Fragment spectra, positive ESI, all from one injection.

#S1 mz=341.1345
strong (>30%): 341.137 [C15H21N2O7+ precursor] 323.124 [C15H19N2O6+ (loss of H2O)] 324.107 [C15H18NO7+ (loss of NH3)]
medium (5-30%): 305.112 306.095 277.118 [C14H17N2O4+ (loss of CH2O2 + H2O)] 278.100 323.087 296.116 295.128 [C14H19N2O5+ (loss of CH2O2)] 260.092 [C14H14NO4+ (loss of CH7NO3)] 261.130 295.092 [C13H15N2O6+ (loss of C2H6O)] 95.049 [C6H7O+] 111.044 [C6H7O2+] 281.112 [C13H17N2O5+ (loss of C2H4O2)] 262.108 [C14H16NO4+ (loss of CH5NO3)] 287.100 [C12H17NO7+•] 206.081 [C11H12NO3+ (loss of C4H9NO4)] 234.113 [C13H16NO3+ (loss of C2H5NO4)] 296.077 [C13H14NO7+ (loss of C2H7N)] 232.097 [C13H14NO3+ (loss of C2H7NO4)] 149.060 [C9H9O2+ (loss of C6H12N2O5)] 189.091 [C12H13O2+ (loss of C3H8N2O5)] 288.089 190.087 [C11H12NO2+ (loss of C4H9NO5)] 159.080 [C11H11O+ (loss of C4H10N2O6)] 123.080 [C8H11O+] 110.060 [C6H8NO+] 218.081 [C12H12NO3+ (loss of C3H9NO4)] 173.096 [C12H13O+ (loss of C3H8N2O6)] 305.076 279.094 279.134 [C14H19N2O4+ (loss of CH2O3)] 234.077 323.161
Call: C15H21N2O7+; most likely C15H20N2O7 as [M+H]+. No structure assigned. Likely class: Carboxylic acids and derivatives. Confidence 0.86. Elutes at 0.7 min.

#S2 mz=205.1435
strong (>30%): 115.075 [C6H11O2+ (loss of C4H10O2)] 97.065 [C6H9O+ (loss of C4H12O3)] 138.063 75.044 [C3H7O2+ (loss of C7H14O2)]
medium (5-30%): 159.117 145.101 131.107 [C7H15O2+ (loss of C3H6O2)] 188.099 159.081 109.065 [C7H9O+ (loss of C3H12O3)] 163.112 131.086 79.054 [C6H7+ (loss of C4H14O4)] 147.080 105.070 [C8H9+ (loss of C2H12O4)] 137.059 107.086 [C8H11+ (loss of C2H10O4)] 81.070 [C6H9+ (loss of C4H12O4)] 93.070 [C7H9+ (loss of C3H12O4)] 99.044 [C5H7O2+ (loss of C5H14O2)] 187.076 187.112 110.069 95.086 [C7H11+ (loss of C3H10O4)] 170.090 87.081 [C5H11O+ (loss of C5H10O3)]
weak (<5%): 145.065 133.101 [C10H13+ (loss of H8O4)] 177.092 161.097 163.076 107.061 119.086 [C9H11+ (loss of CH10O4)] 135.081 [C9H11O+ (loss of CH10O3)] 91.054 [C7H7+ (loss of C3H14O4)] 121.102
Call: C10H21O4+; most likely C10H20O4 as [M+H]+. No structure assigned. Confidence 0.82. Elutes at 4.8 min.

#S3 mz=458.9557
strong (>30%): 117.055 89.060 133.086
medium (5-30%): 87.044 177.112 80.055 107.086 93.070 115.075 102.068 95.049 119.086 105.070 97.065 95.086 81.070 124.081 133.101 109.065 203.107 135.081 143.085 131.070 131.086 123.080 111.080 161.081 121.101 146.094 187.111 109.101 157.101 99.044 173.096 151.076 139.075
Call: By mass alone: 161.081 C7H13O4+, 157.101 C12H13+, 143.085 C11H11+, 139.075 C8H11O2+, 135.081 C9H11O+, 133.101 C10H13+, 133.086 C6H13O3+, 131.086 C10H11+, 131.070 C6H11O3+, 123.080 C8H11O+, 121.101 C9H13+, 119.086 C9H11+, 117.055 C5H9O3+, 115.075 C6H11O2+, 111.080 C7H11O+, 109.101 C8H13+, 109.065 C7H9O+, 107.086 C8H11+, 105.070 C8H9+, 99.044 C5H7O2+, 97.065 C6H9O+, 95.086 C7H11+, 95.049 C6H7O+, 93.070 C7H9+, 89.060 C4H9O2+, 87.044 C4H7O2+, 81.070 C6H9+. Possible markers: 133.086 (polyethylene glycol unit), 89.060 (polyethylene glycol unit). Elutes at 6.6 min.

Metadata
Source given for the study: environmental samples
Mass spectrometer: Q Exactive
Preparation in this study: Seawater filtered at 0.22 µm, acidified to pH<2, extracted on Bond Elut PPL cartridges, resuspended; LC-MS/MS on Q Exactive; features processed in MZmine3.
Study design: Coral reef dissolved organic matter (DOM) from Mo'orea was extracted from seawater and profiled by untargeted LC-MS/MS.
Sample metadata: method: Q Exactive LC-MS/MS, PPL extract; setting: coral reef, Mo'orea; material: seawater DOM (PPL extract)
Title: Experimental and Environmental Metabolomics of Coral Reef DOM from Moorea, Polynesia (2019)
